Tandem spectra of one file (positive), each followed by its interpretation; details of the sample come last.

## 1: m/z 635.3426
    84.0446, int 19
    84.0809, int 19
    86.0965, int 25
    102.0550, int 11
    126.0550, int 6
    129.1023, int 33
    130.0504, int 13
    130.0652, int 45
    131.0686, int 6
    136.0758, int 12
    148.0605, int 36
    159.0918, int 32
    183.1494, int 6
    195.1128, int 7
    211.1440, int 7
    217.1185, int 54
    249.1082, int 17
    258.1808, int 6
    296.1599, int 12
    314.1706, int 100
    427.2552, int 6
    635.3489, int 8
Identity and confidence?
Tentative formulas, best first: C35H47N4O7+ 0.09. By mass alone: 159.0918 C10H11N2+, 148.0605 C5H10NO4+, 136.0758 C8H10NO+, 130.0652 C9H8N+, 130.0504 C5H8NO3+, 129.1023 C6H13N2O+, 126.0550 C6H8NO2+, 102.0550 C4H8NO2+, 86.0965 C5H12N+, 84.0809 C5H10N+, 84.0446 C4H6NO+. Possible markers: 159.0918 (tryptophan immonium), 130.0652 (indole methylene), 86.0965 (leucine or isoleucine immonium). tR 2.3 min.

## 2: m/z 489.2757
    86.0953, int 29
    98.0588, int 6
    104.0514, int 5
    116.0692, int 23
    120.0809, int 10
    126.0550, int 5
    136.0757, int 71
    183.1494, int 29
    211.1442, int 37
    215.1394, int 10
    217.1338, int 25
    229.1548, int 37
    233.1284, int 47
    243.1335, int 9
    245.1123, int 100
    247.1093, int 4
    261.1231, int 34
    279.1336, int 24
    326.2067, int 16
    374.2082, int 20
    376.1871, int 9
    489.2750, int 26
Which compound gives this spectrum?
By mass alone: 136.0757 C8H10NO+, 126.0550 C6H8NO2+, 120.0809 C8H10N+. Possible markers: 136.0757 (tyrosine immonium). tR 2.3 min.

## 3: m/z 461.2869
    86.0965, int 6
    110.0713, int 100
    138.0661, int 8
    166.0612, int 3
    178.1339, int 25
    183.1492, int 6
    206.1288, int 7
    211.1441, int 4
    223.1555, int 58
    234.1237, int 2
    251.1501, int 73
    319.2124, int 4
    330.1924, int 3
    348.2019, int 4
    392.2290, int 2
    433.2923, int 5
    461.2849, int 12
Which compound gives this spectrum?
Tentative formulas, best first: C23H37N6O4+ 0.32. By mass alone: 138.0661 C6H8N3O+, 110.0713 C5H8N3+, 86.0965 C5H12N+. Possible markers: 110.0713 (histidine immonium). tR 2.3 min.

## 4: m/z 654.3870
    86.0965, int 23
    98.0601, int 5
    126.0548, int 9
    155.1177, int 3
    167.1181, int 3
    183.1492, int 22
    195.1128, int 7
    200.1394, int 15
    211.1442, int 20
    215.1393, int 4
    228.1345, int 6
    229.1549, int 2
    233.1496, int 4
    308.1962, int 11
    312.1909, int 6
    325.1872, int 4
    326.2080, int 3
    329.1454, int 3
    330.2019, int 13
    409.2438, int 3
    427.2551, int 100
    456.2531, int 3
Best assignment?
By mass alone: 126.0548 C6H8NO2+, 86.0965 C5H12N+. Possible markers: 86.0965 (leucine or isoleucine immonium). tR 2.3 min.

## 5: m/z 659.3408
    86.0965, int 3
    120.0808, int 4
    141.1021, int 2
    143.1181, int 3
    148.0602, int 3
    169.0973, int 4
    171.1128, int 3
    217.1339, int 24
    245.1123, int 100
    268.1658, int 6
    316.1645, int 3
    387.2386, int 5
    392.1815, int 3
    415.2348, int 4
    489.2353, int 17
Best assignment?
Likely CC(NC(=O)C(N)C(C)C)C(=O)N1CCCC1C(=O)NC(Cc1ccccc1)C(=O)N1CCCC1C(=O)NC(CCC(=O)O)C(=O)O or a close isomer (C32H46N6O9, [M+H]+). Likely class: Carboxylic acids and derivatives. tR 2.4 min.
Candidates for C32H46N6O9 [M+H]+, with the chance of each: 0.79 CC(NC(=O)C(N)C(C)C)C(=O)N1CCCC1C(=O)NC(Cc1ccccc1)C(=O)N1CCCC1C(=O)NC(CCC(=O)O)C(=O)O; 0.21 other
Peaks: 120.0808 C8H10N+; 217.1339 C13H17N2O+; 245.1123 C8H15N5O4+•; 268.1658 C13H22N3O3+; 489.2353 C24H33N4O7+

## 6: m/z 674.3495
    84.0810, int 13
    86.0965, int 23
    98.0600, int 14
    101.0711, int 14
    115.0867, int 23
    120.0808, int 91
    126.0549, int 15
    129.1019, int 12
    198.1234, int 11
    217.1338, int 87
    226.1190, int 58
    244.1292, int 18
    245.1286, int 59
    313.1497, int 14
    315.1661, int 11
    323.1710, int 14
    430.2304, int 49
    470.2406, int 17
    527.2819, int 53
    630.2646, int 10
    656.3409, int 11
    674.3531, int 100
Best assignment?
Likely CC(C)C(NC(=O)C(CO)NC(=O)C(CCC(N)=O)NC(=O)C1CCCN1C(=O)C1CCCN1C(=O)C(N)Cc1ccccc1)C(=O)O or a close isomer (C32H47N7O9, [M+H]+). Likely class: Polypeptides. tR 2.5 min.
Candidates for C32H47N7O9 [M+H]+, with the chance of each: 0.74 CC(C)C(NC(=O)C(CO)NC(=O)C(CCC(N)=O)NC(=O)C1CCCN1C(=O)C1CCCN1C(=O)C(N)Cc1ccccc1)C(=O)O; 0.26 other
Peaks: 84.0810 C5H10N+; 86.0965 C5H12N+; 98.0600 C5H8NO+; 101.0711 C4H9N2O+; 115.0867 C5H11N2O+; 120.0808 C8H10N+; 126.0549 C6H8NO2+; 129.1019 C6H13N2O+; 198.1234 C9H16N3O2+; 217.1338 C13H17N2O+; 226.1190 C10H16N3O3+; 244.1292 C10H18N3O4+; 245.1286 C14H17N2O2+; 430.2304 C18H32N5O7+; 470.2406 C24H32N5O5+; 527.2819 C23H39N6O8+; 656.3409 C32H46N7O8+ loss of H2O; 674.3531 C32H48N7O9+ precursor

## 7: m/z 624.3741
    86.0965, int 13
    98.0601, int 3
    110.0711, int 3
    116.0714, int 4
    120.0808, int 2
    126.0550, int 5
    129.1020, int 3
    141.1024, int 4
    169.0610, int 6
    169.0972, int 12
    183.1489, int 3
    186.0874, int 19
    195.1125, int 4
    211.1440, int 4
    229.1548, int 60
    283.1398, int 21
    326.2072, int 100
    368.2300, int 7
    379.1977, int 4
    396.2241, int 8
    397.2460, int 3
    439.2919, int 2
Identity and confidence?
By mass alone: 169.0972 C8H13N2O2+, 169.0610 C7H9N2O3+, 86.0965 C5H12N+. tR 2.5 min.

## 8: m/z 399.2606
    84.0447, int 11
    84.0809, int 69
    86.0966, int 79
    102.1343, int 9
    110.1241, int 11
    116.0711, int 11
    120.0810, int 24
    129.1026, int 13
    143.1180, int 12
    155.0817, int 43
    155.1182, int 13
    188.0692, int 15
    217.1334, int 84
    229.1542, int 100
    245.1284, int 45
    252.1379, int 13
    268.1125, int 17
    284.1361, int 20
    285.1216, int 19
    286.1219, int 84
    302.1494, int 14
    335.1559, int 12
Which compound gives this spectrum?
Likely formula C19H34N4O5 ([M+H]+, ion C19H35N4O5+). Likely class: Polypeptides. This scan alone may not settle the call. tR 2.5 min.
Peaks: 84.0447 C4H6NO+; 84.0809 C5H10N+; 86.0966 C5H12N+; 116.0711 C5H10NO2+; 120.0810 C8H10N+; 129.1026 C6H13N2O+; 143.1180 C7H15N2O+; 155.0817 C7H11N2O2+; 155.1182 C8H15N2O+; 188.0692 C9H8N4O+•; 217.1334 C13H17N2O+; 229.1542 C11H21N2O3+; 252.1379 C17H18NO+; 284.1361 C13H20N2O5+•

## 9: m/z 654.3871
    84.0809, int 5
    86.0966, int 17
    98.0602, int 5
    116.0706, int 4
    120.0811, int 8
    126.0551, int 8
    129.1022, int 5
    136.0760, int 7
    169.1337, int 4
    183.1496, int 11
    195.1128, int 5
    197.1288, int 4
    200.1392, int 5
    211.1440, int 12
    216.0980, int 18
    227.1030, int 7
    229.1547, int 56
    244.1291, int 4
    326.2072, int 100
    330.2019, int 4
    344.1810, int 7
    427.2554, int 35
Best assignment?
By mass alone: 136.0760 C8H10NO+, 129.1022 C6H13N2O+, 126.0551 C6H8NO2+, 120.0811 C8H10N+, 98.0602 C5H8NO+, 86.0966 C5H12N+. Possible markers: 86.0966 (leucine or isoleucine immonium). tR 2.5 min.

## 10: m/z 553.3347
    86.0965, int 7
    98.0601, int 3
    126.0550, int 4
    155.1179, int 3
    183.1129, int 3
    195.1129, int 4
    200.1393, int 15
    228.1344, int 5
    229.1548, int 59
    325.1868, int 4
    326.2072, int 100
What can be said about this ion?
[M+H]+ of C26H44N6O7; a weak lead is CCC(C)C(NC(=O)C(N)CC(N)=O)C(=O)N1CCCC1C(=O)N1CCCC1C(=O)NC(CC(C)C)C(=O)O or something close to it. Likely class: Polypeptides. tR 2.5 min.
Candidates for C26H44N6O7 [M+H]+, with the chance of each: 0.30 CCC(C)C(NC(=O)C(N)CC(N)=O)C(=O)N1CCCC1C(=O)N1CCCC1C(=O)NC(CC(C)C)C(=O)O; 0.10 CCC(C)C(NC(=O)C1CCCN1C(=O)C1CCCN1C(=O)C(NC(=O)C(N)CC(N)=O)C(C)CC)C(=O)O (in silico); 0.60 other
Peaks: 86.0965 C5H12N+; 126.0550 C6H8NO2+; 200.1393 C9H18N3O2+; 228.1344 C10H18N3O3+; 229.1548 C11H21N2O3+; 326.2072 C16H28N3O4+

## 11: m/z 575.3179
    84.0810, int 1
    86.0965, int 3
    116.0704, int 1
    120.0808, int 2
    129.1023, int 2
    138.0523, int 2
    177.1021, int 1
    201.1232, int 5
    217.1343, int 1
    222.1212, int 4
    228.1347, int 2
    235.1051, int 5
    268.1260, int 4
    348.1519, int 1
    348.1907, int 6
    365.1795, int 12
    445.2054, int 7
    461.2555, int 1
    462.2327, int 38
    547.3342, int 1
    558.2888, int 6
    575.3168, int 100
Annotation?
[M+Na]+ of C26H44N6O7; a weak lead is CCC(C)C(NC(=O)C(N)CC(N)=O)C(=O)N1CCCC1C(=O)N1CCCC1C(=O)NC(CC(C)C)C(=O)O or something close to it. Likely class: Polypeptides. tR 2.6 min.
Candidates for C26H44N6O7 [M+Na]+, with the chance of each: 0.43 CCC(C)C(NC(=O)C(N)CC(N)=O)C(=O)N1CCCC1C(=O)N1CCCC1C(=O)NC(CC(C)C)C(=O)O; 0.03 CCC(C)C(NC(=O)C1CCCN1C(=O)C1CCCN1C(=O)C(NC(=O)C(N)CC(N)=O)C(C)CC)C(=O)O (in silico); 0.54 other
Peaks: 86.0965 C5H12N+; 120.0808 C8H10N+; 129.1023 C6H13N2O+; 138.0523 C5H9NNaO2+; 201.1232 C9H17N2O3+; 222.1212 C9H17N3NaO2+; 228.1347 C10H18N3O3+; 235.1051 C10H16N2NaO3+; 365.1795 C15H26N4NaO5+; 445.2054 C20H30N4NaO6+; 462.2327 C20H33N5NaO6+; 558.2888 C26H41N5NaO7+ loss of NH3; 575.3168 C26H44N6NaO7+ precursor

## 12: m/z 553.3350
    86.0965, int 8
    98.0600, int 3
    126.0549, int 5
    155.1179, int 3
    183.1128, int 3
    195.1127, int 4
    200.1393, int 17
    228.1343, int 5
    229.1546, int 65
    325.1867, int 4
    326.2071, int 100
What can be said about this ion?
[M+H]+ of C26H44N6O7; a weak lead is CCC(C)C(NC(=O)C(N)CC(N)=O)C(=O)N1CCCC1C(=O)N1CCCC1C(=O)NC(CC(C)C)C(=O)O or something close to it. Likely class: Polypeptides. tR 2.6 min.
Candidates for C26H44N6O7 [M+H]+, with the chance of each: 0.30 CCC(C)C(NC(=O)C(N)CC(N)=O)C(=O)N1CCCC1C(=O)N1CCCC1C(=O)NC(CC(C)C)C(=O)O; 0.10 CCC(C)C(NC(=O)C1CCCN1C(=O)C1CCCN1C(=O)C(NC(=O)C(N)CC(N)=O)C(C)CC)C(=O)O (in silico); 0.60 other
Peaks: 86.0965 C5H12N+; 126.0549 C6H8NO2+; 195.1127 C10H15N2O2+; 200.1393 C9H18N3O2+; 228.1343 C10H18N3O3+; 229.1546 C11H21N2O3+; 326.2071 C16H28N3O4+

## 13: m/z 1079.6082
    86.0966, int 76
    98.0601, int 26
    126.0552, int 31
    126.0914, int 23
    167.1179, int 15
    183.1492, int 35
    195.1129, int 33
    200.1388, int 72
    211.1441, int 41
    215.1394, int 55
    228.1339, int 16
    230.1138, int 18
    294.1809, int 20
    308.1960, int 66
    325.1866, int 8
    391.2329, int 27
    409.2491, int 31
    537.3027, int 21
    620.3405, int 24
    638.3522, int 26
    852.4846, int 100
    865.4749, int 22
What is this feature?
[M+H]+ of C49H82N12O15; a weak lead is CCC(C)C(NC(=O)C(N)CC(N)=O)C(=O)N1CCCC1C(=O)N1CCCC1C(=O)NC(CC(C)C)C(=O)NC(C(=O)NC(CCC(N)=O)C(=O)NC(C(=O)N1CCCC1C(=O)NC(C(=O)O)C(C)C)C(C)O)C(C)O or something close to it. tR 2.7 min.
Candidates for C49H82N12O15 [M+H]+, with the chance of each: 0.29 CCC(C)C(NC(=O)C(N)CC(N)=O)C(=O)N1CCCC1C(=O)N1CCCC1C(=O)NC(CC(C)C)C(=O)NC(C(=O)NC(CCC(N)=O)C(=O)NC(C(=O)N1CCCC1C(=O)NC(C(=O)O)C(C)C)C(C)O)C(C)O; 0.71 other
Peaks: 86.0966 C5H12N+; 98.0601 C5H8NO+; 126.0552 C6H8NO2+; 126.0914 C7H12NO+; 167.1179 C9H15N2O+; 183.1492 C10H19N2O+; 195.1129 C10H15N2O2+; 200.1388 C9H18N3O2+; 211.1441 C11H19N2O2+; 215.1394 C10H19N2O3+; 228.1339 C10H18N3O3+; 230.1138 C9H16N3O4+; 294.1809 C15H24N3O3+; 308.1960 C14H24N6O2+•; 409.2491 C25H33N2O3+; 865.4749 C34H65N12O14+

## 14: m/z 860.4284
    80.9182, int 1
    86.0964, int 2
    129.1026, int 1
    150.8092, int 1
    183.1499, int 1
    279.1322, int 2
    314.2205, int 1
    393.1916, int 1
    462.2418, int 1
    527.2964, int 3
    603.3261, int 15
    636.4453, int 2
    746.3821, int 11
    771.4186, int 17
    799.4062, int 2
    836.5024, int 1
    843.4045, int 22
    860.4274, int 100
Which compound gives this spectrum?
Likely formula C41H59N9O10 ([M+Na]+, ion C41H59N9NaO10+). Likely class: Peptidomimetics. This scan alone may not settle the call. tR 2.7 min.
Candidates for C41H59N9O10 [M+Na]+, with the chance of each: 0.18 CCC(C)C(NC(=O)C1CCCN1C(=O)CNC(=O)C1CCCN1C(=O)C(Cc1ccccc1)NC(=O)C1CCCN1)C(=O)N1CCCC1C(=O)NC(CC(N)=O)C(=O)O; 0.07 CC(C)CC(NC(=O)C1CCCN1C(=O)CNC(=O)C1CCCN1C(=O)C(Cc1ccccc1)NC(=O)C1CCCN1)C(=O)N1CCCC1C(=O)NC(CC(N)=O)C(=O)O (in silico); 0.75 other
Peaks: 86.0964 C5H12N+; 129.1026 C6H13N2O+; 183.1499 C10H19N2O+; 314.2205 C17H29N3NaO+; 860.4274 C41H59N9NaO10+ precursor

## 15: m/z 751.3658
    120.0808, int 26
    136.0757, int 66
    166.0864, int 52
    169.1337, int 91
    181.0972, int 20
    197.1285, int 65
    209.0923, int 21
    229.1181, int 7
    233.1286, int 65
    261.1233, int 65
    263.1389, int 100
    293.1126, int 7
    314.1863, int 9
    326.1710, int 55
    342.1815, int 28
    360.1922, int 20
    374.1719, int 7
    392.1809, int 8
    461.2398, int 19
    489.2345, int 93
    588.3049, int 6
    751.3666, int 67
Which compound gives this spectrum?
Likely CC(C)C(NC(=O)C1CCCN1C(=O)C(N)Cc1ccc(O)cc1)C(=O)NC(CCC(=O)O)C(=O)N1CCCC1C(=O)NC(Cc1ccccc1)C(=O)O or a close isomer (C38H50N6O10, [M+H]+). Likely class: Carboxylic acids and derivatives. tR 2.7 min.
Candidates for C38H50N6O10 [M+H]+, with the chance of each: 0.79 CC(C)C(NC(=O)C1CCCN1C(=O)C(N)Cc1ccc(O)cc1)C(=O)NC(CCC(=O)O)C(=O)N1CCCC1C(=O)NC(Cc1ccccc1)C(=O)O; 0.21 other
Peaks: 120.0808 C8H10N+; 136.0757 C8H10NO+; 166.0864 C9H12NO2+; 169.1337 C9H17N2O+; 181.0972 C9H13N2O2+; 197.1285 C10H17N2O2+; 209.0923 C10H13N2O3+; 229.1181 C10H17N2O4+; 233.1286 C13H17N2O2+; 261.1233 C14H17N2O3+; 263.1389 C14H19N2O3+; 293.1126 C14H17N2O5+; 314.1863 C18H24N3O2+; 326.1710 C15H24N3O5+; 342.1815 C19H24N3O3+; 360.1922 C19H26N3O4+; 374.1719 C19H24N3O5+; 392.1809 C19H26N3O6+; 489.2345 C24H33N4O7+; 751.3666 C38H51N6O10+ precursor

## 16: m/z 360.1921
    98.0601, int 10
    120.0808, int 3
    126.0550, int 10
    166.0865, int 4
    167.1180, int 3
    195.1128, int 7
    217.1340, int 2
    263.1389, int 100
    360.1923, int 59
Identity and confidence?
[M+H]+ of C19H25N3O4; a weak lead is Pro-Pro-Phe, O=C(O)C(Cc1ccccc1)NC(=O)C1CCCN1C(=O)C1CCCN1 or something close to it. Likely class: Polypeptides. tR 2.7 min.
Candidates for C19H25N3O4 [M+H]+, with the chance of each: 0.55 Pro-Pro-Phe, O=C(O)C(Cc1ccccc1)NC(=O)C1CCCN1C(=O)C1CCCN1; 0.09 Pro-Phe-Pro, O=C(NC(Cc1ccccc1)C(=O)N1CCCC1C(=O)O)C1CCCN1; 0.36 other
Peaks: 98.0601 C5H8NO+; 126.0550 C6H8NO2+; 166.0865 C9H12NO2+; 195.1128 C10H15N2O2+; 263.1389 C14H19N2O3+ loss of C5H7NO; 360.1923 C19H26N3O4+ precursor

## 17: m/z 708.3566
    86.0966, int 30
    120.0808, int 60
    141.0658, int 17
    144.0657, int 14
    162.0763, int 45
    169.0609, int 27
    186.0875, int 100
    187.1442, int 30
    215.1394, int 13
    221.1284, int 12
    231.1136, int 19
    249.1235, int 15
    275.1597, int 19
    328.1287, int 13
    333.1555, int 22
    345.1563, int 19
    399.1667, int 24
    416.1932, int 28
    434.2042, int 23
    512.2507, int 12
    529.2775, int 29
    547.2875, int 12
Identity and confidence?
By mass alone: 169.0609 C7H9N2O3+, 162.0763 C6H12NO4+, 144.0657 C6H10NO3+, 141.0658 C6H9N2O2+, 120.0808 C8H10N+, 86.0966 C5H12N+. Possible markers: 120.0808 (phenylalanine immonium), 86.0966 (leucine or isoleucine immonium). tR 2.7 min.

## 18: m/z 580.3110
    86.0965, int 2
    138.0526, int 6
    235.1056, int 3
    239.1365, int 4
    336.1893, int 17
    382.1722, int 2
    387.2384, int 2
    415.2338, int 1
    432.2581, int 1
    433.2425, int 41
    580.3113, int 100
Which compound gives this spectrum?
Likely CC(C)C(N)C(=O)NC(C(=O)N1CCCC1C(=O)N1CCCC1C(=O)NC(Cc1ccccc1)C(=O)O)C(C)C or a close isomer (C29H43N5O6, [M+Na]+). Likely class: Polypeptides. tR 2.7 min.
Candidates for C29H43N5O6 [M+Na]+, with the chance of each: 0.78 CC(C)C(N)C(=O)NC(C(=O)N1CCCC1C(=O)N1CCCC1C(=O)NC(Cc1ccccc1)C(=O)O)C(C)C; 0.22 other
Peaks: 86.0965 C5H12N+; 138.0526 C5H9NNaO2+; 235.1056 C10H16N2NaO3+; 239.1365 C10H20N2NaO3+; 336.1893 C15H27N3NaO4+; 382.1722 C16H24N5O6+; 433.2425 C20H34N4NaO5+; 580.3113 C29H43N5NaO6+ precursor

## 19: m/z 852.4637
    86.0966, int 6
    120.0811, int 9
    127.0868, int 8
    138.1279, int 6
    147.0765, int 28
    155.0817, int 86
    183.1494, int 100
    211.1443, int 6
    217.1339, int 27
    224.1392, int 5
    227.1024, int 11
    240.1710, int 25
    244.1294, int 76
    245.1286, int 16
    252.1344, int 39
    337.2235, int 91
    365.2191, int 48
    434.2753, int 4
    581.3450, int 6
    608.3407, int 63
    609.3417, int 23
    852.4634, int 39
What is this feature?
By mass alone: 155.0817 C7H11N2O2+, 147.0765 C5H11N2O3+, 138.1279 C9H16N+, 127.0868 C6H11N2O+, 120.0811 C8H10N+, 86.0966 C5H12N+. tR 2.7 min.

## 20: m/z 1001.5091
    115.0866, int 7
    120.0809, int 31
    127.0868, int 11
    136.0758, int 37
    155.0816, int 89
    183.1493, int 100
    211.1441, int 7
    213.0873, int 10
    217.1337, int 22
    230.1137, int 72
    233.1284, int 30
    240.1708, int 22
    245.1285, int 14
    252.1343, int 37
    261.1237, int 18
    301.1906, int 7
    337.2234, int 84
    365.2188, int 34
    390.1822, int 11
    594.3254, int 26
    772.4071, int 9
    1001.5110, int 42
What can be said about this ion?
[M+H]+ of C50H68N10O12; a weak lead is CCC(C)C(NC(=O)C1CCCN1C(=O)CNC(=O)C1CCCN1C(=O)C(Cc1ccccc1)NC(=O)C1CCCN1C(=O)C(N)Cc1ccc(O)cc1)C(=O)N1CCCC1C(=O)NC(CC(N)=O)C(=O)O or something close to it. tR 2.8 min.
Candidates for C50H68N10O12 [M+H]+, with the chance of each: 0.39 CCC(C)C(NC(=O)C1CCCN1C(=O)CNC(=O)C1CCCN1C(=O)C(Cc1ccccc1)NC(=O)C1CCCN1C(=O)C(N)Cc1ccc(O)cc1)C(=O)N1CCCC1C(=O)NC(CC(N)=O)C(=O)O; 0.61 other
Peaks: 115.0866 C5H11N2O+; 120.0809 C8H10N+; 127.0868 C6H11N2O+; 136.0758 C8H10NO+; 155.0816 C7H11N2O2+; 183.1493 C10H19N2O+; 211.1441 C11H19N2O2+; 213.0873 C9H13N2O4+; 217.1337 C13H17N2O+; 230.1137 C9H16N3O4+; 233.1284 C13H17N2O2+; 240.1708 C12H22N3O2+; 245.1285 C14H17N2O2+; 252.1343 C12H18N3O3+; 261.1237 C14H17N2O3+; 301.1906 C18H25N2O2+; 1001.5110 C50H69N10O12+ precursor

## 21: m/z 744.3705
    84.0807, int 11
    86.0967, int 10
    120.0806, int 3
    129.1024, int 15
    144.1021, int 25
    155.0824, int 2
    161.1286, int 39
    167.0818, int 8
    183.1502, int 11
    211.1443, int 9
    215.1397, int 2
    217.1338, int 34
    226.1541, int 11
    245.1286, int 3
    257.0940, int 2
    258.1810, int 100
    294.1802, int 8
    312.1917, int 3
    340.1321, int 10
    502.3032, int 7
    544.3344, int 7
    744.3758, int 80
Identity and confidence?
By mass alone: 167.0818 C8H11N2O2+, 161.1286 C7H17N2O2+, 144.1021 C7H14NO2+, 129.1024 C6H13N2O+, 86.0967 C5H12N+, 84.0807 C5H10N+. tR 2.8 min.

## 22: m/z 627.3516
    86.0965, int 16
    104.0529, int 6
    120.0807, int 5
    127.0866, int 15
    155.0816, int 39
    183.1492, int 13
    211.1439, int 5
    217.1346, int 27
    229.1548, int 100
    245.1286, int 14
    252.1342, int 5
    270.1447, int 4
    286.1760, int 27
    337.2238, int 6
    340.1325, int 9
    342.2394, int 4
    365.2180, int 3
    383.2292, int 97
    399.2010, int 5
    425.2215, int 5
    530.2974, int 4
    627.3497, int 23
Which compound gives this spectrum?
Likely Isoleucine, L-prolyl-phenylalanyl-prolylglycyl-prolyl-, CCC(C)C(NC(=O)C1CCCN1C(=O)CNC(=O)C1CCCN1C(=O)C(Cc1ccccc1)NC(=O)C1CCCN1)C(=O)O or a close isomer (C32H46N6O7, [M+H]+). Likely class: Polypeptides. tR 2.8 min.
Candidates for C32H46N6O7 [M+H]+, with the chance of each: 0.72 Isoleucine, L-prolyl-phenylalanyl-prolylglycyl-prolyl-, CCC(C)C(NC(=O)C1CCCN1C(=O)CNC(=O)C1CCCN1C(=O)C(Cc1ccccc1)NC(=O)C1CCCN1)C(=O)O; 0.03 CC(C)CC(NC(=O)C1CCCN1C(=O)CNC(=O)C1CCCN1C(=O)C(Cc1ccccc1)NC(=O)C1CCCN1)C(=O)O (in silico); 0.25 other
Peaks: 86.0965 C5H12N+; 120.0807 C8H10N+; 127.0866 C6H11N2O+; 155.0816 C7H11N2O2+; 183.1492 C10H19N2O+; 211.1439 C11H19N2O2+; 217.1346 C13H17N2O+; 229.1548 C11H21N2O3+; 245.1286 C14H17N2O2+; 252.1342 C12H18N3O3+; 270.1447 C12H20N3O4+; 286.1760 C13H24N3O4+; 337.2238 C17H29N4O3+; 340.1325 C23H18NO2+; 383.2292 C18H31N4O5+; 530.2974 C27H40N5O6+ loss of C5H7NO; 627.3497 C32H47N6O7+ precursor

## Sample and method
Species: Bacillus subtilis
Mass spectrometer: Q-Exactive
Run details: genotype: wild type
Title: SystemWide MS course MZmine-GNPS tutorial Test Data
Accession: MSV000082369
